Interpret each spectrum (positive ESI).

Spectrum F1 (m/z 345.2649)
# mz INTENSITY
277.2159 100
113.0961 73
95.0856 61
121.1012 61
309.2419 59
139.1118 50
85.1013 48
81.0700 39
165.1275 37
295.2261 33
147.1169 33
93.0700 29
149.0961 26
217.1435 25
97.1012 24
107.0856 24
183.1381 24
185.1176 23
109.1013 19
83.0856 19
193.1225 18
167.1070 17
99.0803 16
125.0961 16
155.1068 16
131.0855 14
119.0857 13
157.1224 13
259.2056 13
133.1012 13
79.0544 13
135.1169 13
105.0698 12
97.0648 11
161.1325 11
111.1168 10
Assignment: A weak lead: FA 18:1;O3 methyl ester, C19H36O5, [M+H]+. Confidence 0.54. RT 672 s.

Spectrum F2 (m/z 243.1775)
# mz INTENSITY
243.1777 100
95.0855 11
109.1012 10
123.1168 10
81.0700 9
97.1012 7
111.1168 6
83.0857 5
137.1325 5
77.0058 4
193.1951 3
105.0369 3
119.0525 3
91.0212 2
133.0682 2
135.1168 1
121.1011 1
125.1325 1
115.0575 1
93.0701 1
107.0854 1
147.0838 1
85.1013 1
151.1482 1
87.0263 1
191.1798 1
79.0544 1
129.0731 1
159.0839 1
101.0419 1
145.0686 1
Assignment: Peaks explained: 123.1168 C9H15+, 111.1168 C8H15+, 109.1012 C8H13+, 97.1012 C7H13+, 95.0855 C7H11+, 81.0700 C6H9+. Ion C14H27OS+, likely [M+H]+ of C14H26OS; structure open. Confidence 0.79. RT 674 s.

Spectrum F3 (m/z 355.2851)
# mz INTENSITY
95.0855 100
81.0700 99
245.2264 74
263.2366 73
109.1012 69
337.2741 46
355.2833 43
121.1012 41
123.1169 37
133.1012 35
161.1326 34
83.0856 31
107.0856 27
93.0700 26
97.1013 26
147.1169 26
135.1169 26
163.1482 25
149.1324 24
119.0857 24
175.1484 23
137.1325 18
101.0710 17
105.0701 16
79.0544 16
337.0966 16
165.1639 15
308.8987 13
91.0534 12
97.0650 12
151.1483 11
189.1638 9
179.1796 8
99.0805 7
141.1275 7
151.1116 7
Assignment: Precursor loses H2O to 337.2741. Fragment formulas: 263.2366 C18H31O+, 245.2264 C18H29+, 95.0855 C7H11+, 81.0700 C6H9+. Ion C21H39O4+, likely [M+H]+ of C21H38O4; structure open. Confidence 0.95. RT 677 s.

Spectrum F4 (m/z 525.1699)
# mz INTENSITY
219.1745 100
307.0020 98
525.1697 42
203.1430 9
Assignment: Tentative formulas, best first: C35H25O5+ 0.11. RT 680 s.

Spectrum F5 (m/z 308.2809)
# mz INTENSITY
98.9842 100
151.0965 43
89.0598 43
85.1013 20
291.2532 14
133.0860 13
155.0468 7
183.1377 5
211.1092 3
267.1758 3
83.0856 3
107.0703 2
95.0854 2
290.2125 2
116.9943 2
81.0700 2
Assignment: Precursor loses NH3 to 291.2532. Ion C16H38NO4+, likely [M+NH4]+ of C16H34O4; structure open. Class: Organooxygen compounds. Confidence 0.94. RT 682 s.
Structure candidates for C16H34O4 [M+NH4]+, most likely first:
  2-[2-(2-decoxyethoxy)ethoxy]ethanol, CCCCCCCCCCOCCOCCOCCO, p=18%
  2-[2-[2-(8-methylnonoxy)ethoxy]ethoxy]ethanol, CC(C)CCCCCCCOCCOCCOCCO, p=8%
  2-[2-[2-(2-methylnonoxy)ethoxy]ethoxy]ethanol, CCCCCCCC(C)COCCOCCOCCO, p=4%
  2-[2-[2-(3-methylnonoxy)ethoxy]ethoxy]ethanol, CCCCCCC(C)CCOCCOCCOCCO, p=3%
  not listed, p=67%

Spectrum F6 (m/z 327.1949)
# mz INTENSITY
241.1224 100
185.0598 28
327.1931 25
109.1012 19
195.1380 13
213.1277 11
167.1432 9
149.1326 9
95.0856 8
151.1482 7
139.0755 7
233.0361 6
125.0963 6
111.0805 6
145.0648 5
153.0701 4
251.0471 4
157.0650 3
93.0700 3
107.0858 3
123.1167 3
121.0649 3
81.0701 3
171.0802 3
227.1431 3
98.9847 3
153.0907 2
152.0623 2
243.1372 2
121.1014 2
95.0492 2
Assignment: Ion formula probably C21H27O3+. Confidence 0.87. RT 683 s.

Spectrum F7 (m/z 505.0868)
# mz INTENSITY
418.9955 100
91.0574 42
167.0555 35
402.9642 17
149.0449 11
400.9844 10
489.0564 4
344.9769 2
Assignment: Not annotated. RT 684 s.

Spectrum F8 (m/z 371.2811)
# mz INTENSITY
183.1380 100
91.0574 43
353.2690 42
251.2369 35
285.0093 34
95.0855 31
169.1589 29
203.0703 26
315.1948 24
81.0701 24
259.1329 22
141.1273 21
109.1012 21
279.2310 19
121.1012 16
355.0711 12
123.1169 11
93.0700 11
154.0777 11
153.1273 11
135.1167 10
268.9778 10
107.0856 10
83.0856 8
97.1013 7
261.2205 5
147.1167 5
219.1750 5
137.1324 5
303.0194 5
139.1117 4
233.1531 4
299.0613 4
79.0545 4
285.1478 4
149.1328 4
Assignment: Main product ions: 353.2690 C21H37O4+, 251.2369 C17H31O+, 183.1380 C11H19O2+, 95.0855 C7H11+. A weak lead: MG 18:2;O, C21H38O5, [M+H]+. Confidence 0.68. RT 702 s.

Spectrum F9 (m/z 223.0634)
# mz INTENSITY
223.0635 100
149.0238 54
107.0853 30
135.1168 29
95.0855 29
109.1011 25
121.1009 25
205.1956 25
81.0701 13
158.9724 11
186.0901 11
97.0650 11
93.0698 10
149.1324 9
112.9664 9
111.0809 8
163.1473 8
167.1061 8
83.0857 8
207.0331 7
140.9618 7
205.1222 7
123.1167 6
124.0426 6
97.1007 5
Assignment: Fragments with one fitting formula: 107.0853 C8H11+, 95.0855 C7H11+, 81.0701 C6H9+. RT 706 s.

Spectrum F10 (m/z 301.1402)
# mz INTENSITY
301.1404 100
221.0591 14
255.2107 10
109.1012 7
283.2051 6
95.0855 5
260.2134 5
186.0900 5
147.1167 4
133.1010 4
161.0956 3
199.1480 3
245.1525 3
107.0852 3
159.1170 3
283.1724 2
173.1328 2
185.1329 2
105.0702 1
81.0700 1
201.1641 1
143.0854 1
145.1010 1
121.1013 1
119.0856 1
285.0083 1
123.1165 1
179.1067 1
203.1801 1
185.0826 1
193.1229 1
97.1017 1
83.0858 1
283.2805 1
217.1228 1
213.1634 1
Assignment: Ion formula probably C13H21N2O6+. The call may need more than this one scan. RT 720 s.

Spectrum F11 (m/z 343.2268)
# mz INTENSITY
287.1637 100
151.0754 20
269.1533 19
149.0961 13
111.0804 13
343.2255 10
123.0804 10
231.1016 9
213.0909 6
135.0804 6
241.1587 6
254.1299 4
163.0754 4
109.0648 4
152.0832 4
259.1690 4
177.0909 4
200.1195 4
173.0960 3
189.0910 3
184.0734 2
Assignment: Precursor loses C4H8 to 287.1637. Ion C22H31O3+, likely [M+H]+ of C22H30O3; structure open. Confidence 0.82. RT 727 s.

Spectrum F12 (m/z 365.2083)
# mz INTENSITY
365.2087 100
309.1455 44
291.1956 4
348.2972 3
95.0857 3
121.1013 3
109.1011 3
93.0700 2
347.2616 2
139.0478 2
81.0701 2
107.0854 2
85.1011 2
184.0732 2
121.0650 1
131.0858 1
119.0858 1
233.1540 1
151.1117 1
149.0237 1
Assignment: Precursor loses C4H8 to 309.1455. Fragments with one fitting formula: 121.1013 C9H13+, 109.1011 C8H13+, 95.0857 C7H11+. Tentative formulas, best first: C22H30NaO3+ 0.08. RT 729 s.

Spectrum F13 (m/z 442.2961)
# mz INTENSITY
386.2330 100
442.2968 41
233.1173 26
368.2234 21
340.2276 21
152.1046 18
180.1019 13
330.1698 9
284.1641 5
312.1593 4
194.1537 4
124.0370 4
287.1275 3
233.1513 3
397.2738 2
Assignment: Precursor loses C4H8 to 386.2330. Main product ions: 386.2330 C23H32NO4+, 368.2234 C23H30NO3+, 233.1173 C14H17O3+. Ion formula probably C27H40NO4+. Confidence 0.53. RT 737 s.

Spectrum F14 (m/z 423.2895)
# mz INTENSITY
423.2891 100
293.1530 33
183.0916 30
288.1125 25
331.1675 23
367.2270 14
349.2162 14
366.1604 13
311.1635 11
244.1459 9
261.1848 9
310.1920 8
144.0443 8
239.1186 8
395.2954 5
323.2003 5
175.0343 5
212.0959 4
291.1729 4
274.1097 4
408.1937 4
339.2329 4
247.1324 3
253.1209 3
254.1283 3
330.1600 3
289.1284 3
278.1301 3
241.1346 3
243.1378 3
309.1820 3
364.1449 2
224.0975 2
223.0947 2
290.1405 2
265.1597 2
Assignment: Precursor loses CO to 395.2954, C4H8 to 367.2270. RT 745 s.

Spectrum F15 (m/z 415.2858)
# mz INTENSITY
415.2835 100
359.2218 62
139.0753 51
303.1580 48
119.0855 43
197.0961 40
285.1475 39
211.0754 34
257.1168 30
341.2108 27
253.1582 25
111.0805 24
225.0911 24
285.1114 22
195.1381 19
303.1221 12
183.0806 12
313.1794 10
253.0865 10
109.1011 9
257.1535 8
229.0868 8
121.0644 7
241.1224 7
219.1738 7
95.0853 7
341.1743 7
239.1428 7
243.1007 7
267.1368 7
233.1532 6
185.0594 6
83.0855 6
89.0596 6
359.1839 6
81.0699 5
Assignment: Precursor loses C4H8 to 359.2218. Fragments with one fitting formula: 119.0855 C9H11+, 109.1011 C8H13+, 95.0853 C7H11+. Tentative formulas, best first: C26H39O4+ 0.21. RT 745 s.

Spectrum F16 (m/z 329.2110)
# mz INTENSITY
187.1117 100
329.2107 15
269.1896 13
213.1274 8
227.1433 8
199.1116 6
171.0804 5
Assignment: Precursor loses C2H4O2 to 269.1896. [M+H]+ of C21H28O3; a weak lead is methyl 7-oxodehydroabietate, COC(=O)C1(C)CCCC2(C)c3ccc(C(C)C)cc3C(=O)CC12 or something close to it. Class: Prenol lipids. Confidence 0.52. RT 745 s.
Structure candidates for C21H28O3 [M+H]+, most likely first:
  methyl 7-oxodehydroabietate, COC(=O)C1(C)CCCC2(C)c3ccc(C(C)C)cc3C(=O)CC12, p=26%
  COC(=O)C1(C)CCCC2(C)c3cc(O)c(C(C)C)cc3C=CC12, p=14%
  C=C(C)c1cc(O)cc2c1CCC1C(C)(C(=O)OC)CCCC21C, p=6%
  not listed, p=54%
